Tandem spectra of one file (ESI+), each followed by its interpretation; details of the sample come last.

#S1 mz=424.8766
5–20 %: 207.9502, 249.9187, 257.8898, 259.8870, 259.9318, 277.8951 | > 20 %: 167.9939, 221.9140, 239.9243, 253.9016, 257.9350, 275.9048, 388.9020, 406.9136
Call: Likely inorganic or metal-containing ion. Confidence 0.80. It comes off at 266 s.

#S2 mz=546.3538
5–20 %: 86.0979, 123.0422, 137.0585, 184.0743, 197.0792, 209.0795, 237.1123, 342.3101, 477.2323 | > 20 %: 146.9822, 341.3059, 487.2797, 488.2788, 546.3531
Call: Likely formula C26H54NO7P ([M+Na]+, ion C26H54NNaO7P+). Class: Glycerophospholipids. Confidence 0.95. It comes off at 452 s.

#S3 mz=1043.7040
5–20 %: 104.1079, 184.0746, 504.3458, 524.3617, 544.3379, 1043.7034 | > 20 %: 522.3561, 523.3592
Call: Composition C52H105N2O14P2+; not identified further. Much of the strong signal is not assigned to this ion. It comes off at 432 s.

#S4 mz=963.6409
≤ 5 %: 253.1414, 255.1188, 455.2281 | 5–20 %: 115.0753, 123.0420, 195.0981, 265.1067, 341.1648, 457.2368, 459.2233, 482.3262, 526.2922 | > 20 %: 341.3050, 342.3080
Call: Tentative composition C46H97N2O14P2+. It comes off at 448 s.

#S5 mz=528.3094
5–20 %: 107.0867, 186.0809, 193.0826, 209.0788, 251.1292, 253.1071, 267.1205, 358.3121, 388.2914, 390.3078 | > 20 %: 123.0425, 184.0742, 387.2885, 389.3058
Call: Composition C27H47NO7P+; not identified further. Class: Glycerophospholipids. A better scan would help confirm this. Confidence 0.92. It comes off at 428 s.

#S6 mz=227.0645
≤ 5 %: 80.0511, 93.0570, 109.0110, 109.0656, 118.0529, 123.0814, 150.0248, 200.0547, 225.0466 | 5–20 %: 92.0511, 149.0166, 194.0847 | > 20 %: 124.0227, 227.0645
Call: Losses from the precursor: HCN to 200.0547. Tentatively N-phenyl-1,3-benzothiazol-2-amine, c1ccc(Nc2nc3ccccc3s2)cc1 (C13H10N2S, [M+H]+). Confidence 0.55. It comes off at 370 s.
Structure candidates for C13H10N2S [M+H]+, most likely first: N-phenyl-1,3-benzothiazol-2-amine, c1ccc(Nc2nc3ccccc3s2)cc1 55%; other 45%

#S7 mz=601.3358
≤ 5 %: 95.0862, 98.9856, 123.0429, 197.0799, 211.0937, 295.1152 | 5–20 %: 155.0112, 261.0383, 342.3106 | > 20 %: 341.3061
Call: Probably LPI 18:0, C27H53O12P, as [M+H]+. Confidence 0.75. It comes off at 445 s.

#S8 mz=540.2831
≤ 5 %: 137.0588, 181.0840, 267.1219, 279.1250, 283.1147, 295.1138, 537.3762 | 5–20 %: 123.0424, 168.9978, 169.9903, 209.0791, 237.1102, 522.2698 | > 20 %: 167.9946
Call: Tentative formulas, best first: C22H47NNaO10S+ (score 0.30, explains 83%). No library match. It comes off at 493 s.

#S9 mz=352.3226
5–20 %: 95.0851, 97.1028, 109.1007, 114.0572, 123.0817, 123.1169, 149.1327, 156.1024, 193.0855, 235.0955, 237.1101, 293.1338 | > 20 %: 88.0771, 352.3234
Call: Likely formula C22H41NO2 ([M+H]+, ion C22H42NO2+). A better scan would help confirm this. Confidence 0.74. It comes off at 540 s.
Structure candidates for C22H41NO2 [M+H]+, most likely first: 1-morpholin-4-yloctadec-9-en-1-one, CCCCCCCCC=CCCCCCCCC(=O)N1CCOCC1 30%; other 70%

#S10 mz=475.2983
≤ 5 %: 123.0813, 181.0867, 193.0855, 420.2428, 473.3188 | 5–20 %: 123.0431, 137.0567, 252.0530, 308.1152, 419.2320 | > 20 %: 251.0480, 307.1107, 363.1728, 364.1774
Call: Likely formula C28H43O4P ([M+H]+, ion C28H44O4P+). Confidence 0.88. It comes off at 498 s.
Structure candidates for C28H43O4P [M+H]+, most likely first: bis(2,4-ditert-butylphenyl) hydrogen phosphate, CC(C)(C)c1ccc(OP(=O)(O)Oc2ccc(C(C)(C)C)cc2C(C)(C)C)c(C(C)(C)C)c1 30%; bis(2,6-ditert-butylphenyl) hydrogen phosphate, CC(C)(C)c1cccc(C(C)(C)C)c1OP(=O)(O)Oc1c(C(C)(C)C)cccc1C(C)(C)C 7%; CC(C)(C)CC(C)(C)c1ccc(OP(=O)(O)Oc2ccc(C(C)(C)CC(C)(C)C)cc2)cc1 4%; bis(3,5-ditert-butylphenyl) hydrogen phosphate, CC(C)(C)c1cc(OP(=O)(O)Oc2cc(C(C)(C)C)cc(C(C)(C)C)c2)cc(C(C)(C)C)c1 3%; other 56%

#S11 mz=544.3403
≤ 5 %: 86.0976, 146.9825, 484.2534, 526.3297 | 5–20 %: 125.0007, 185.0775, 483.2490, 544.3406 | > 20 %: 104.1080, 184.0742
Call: Probably LPC 20:4, C28H50NO7P, as [M+H]+. Confidence 0.88. It comes off at 409 s.

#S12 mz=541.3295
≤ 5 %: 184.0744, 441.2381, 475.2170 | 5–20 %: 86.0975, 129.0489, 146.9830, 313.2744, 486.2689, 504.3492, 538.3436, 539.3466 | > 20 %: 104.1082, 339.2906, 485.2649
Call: By mass alone: 104.1082 C5H14NO+, 86.0975 C5H12N+. Possible markers: 104.1082 (choline). Formula: undetermined. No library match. It comes off at 431 s.

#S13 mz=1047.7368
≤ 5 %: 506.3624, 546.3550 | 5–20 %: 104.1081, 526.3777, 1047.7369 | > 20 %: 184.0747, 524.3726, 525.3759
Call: Composition C52H109N2O14P2+; not identified further. Much of the strong signal is not assigned to this ion. It comes off at 460 s.

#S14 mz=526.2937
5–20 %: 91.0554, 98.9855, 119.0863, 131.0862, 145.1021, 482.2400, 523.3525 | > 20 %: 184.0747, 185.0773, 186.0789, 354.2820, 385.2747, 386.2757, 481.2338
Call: Losses from the precursor: C2H8NO4P to 385.2747. Composition C27H45NO7P+; not identified further. Class: Glycerophospholipids. Confidence 1.00. It comes off at 407 s.

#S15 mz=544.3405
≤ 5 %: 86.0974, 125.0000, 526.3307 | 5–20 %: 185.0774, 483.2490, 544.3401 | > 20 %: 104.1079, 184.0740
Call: Probably LPC 20:4, C28H50NO7P, as [M+H]+. Confidence 0.89. It comes off at 410 s.

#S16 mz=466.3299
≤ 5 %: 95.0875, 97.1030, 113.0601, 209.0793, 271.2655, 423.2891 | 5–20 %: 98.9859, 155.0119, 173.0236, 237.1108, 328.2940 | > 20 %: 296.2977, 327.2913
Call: Likely formula C23H48NO6P ([M+H]+, ion C23H49NO6P+). Class: Glycerophospholipids. Confidence 0.96. It comes off at 434 s.

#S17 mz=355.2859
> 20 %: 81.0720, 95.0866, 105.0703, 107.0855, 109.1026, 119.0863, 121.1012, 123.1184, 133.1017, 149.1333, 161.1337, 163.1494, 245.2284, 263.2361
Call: Likely formula C21H38O4 ([M+H]+, ion C21H39O4+). Confidence 0.94. It comes off at 485 s.

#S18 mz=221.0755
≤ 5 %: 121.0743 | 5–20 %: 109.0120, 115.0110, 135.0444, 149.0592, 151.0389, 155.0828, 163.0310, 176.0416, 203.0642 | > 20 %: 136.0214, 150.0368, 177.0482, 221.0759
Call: Tentative composition C11H13N2OS+. A better scan would help confirm this. It comes off at 313 s.

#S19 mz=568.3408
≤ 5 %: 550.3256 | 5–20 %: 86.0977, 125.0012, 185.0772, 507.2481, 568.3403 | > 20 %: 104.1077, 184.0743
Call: Probably LPC 22:6, C30H50NO7P, as [M+H]+. Confidence 0.83. It comes off at 411 s.

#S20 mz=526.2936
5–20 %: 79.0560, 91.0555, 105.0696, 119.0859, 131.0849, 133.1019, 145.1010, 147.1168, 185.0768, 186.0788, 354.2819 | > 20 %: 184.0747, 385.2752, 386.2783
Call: Losses from the precursor: C2H8NO4P to 385.2752. Composition C27H45NO7P+; not identified further. It comes off at 403 s.

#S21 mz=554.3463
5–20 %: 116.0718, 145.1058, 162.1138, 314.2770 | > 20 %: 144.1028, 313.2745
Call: Tentative composition C26H53NO9P+. Another ion of the same compound would help confirm this. Confidence 0.76. It comes off at 445 s.

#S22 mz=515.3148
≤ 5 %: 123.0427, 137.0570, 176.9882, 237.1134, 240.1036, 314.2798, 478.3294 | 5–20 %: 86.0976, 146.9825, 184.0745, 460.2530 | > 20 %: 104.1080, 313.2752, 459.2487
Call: By mass alone: 104.1080 C5H14NO+, 86.0976 C5H12N+. Possible markers: 104.1080 (choline). Formula: undetermined. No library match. It comes off at 424 s.

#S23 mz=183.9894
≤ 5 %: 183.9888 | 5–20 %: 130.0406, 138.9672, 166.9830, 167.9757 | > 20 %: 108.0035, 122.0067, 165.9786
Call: Losses from the precursor: H2O to 165.9786. Tentatively 2-hydroxysulfanyl-1,3-benzothiazole, OSc1nc2ccccc2s1 (C7H5NOS2, [M+H]+). Confidence 0.60. It comes off at 264 s.
Structure candidates for C7H5NOS2 [M+H]+, most likely first: 2-hydroxysulfanyl-1,3-benzothiazole, OSc1nc2ccccc2s1 60%; other 40%

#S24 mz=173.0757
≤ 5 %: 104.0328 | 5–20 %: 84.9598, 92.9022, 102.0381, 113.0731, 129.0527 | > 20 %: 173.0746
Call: Tentative composition C7H13N2OS+. A better scan would help confirm this. It comes off at 25 s.

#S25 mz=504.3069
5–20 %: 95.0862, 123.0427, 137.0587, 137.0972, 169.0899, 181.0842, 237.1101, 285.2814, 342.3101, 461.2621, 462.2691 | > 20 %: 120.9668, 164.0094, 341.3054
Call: Probably LPE 18:0, C23H48NO7P, as [M+Na]+. Confidence 0.72. It comes off at 447 s.

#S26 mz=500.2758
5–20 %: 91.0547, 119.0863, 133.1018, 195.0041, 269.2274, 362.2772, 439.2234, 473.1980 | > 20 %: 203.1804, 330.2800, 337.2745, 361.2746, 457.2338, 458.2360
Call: [M+Na]+ of LPE 18:2, C23H44NO7P. A better scan would help confirm this. Confidence 0.91. It comes off at 404 s.

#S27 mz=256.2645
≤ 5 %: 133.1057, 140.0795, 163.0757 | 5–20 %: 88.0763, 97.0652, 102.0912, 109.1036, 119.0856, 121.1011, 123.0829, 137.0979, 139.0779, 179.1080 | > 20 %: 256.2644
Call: Composition C16H34NO+; not identified further. A better scan would help confirm this. It comes off at 496 s.

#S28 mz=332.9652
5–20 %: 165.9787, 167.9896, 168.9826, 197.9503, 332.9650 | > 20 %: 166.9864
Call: Likely inorganic or metal-containing ion. Confidence 0.80. It comes off at 393 s.

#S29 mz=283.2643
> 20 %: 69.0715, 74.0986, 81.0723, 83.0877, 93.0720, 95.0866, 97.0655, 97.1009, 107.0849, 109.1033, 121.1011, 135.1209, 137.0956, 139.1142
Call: Composition C18H35O2+; not identified further. A better scan would help confirm this. Much of the strong signal is not assigned to this ion. It comes off at 535 s.

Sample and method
Source given for the study: food metagenome
Mass spectrometer: maXis
Run details: extract: ethanol; method: C18 RP-UHPLC, Bruker maXis Impact Q-TOF, positive mode LC-MS/MS; material: food and beverage
Project: Global Foodomics dataset 3500
